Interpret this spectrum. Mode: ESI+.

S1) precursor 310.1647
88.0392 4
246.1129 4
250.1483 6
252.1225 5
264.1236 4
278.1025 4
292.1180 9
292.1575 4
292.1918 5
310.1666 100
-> The ion is C16H24NO5+. A better scan would help confirm this. It comes off at 3.2 min.

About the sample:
Source given for the study: environmental samples
Instrument: LTQ Orbitrap Elite
Material: seawater dissolved organic matter
Method: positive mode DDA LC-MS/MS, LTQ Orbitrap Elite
Extract: PPL solid-phase extraction
Setting: coastal pier, diel sampling
Data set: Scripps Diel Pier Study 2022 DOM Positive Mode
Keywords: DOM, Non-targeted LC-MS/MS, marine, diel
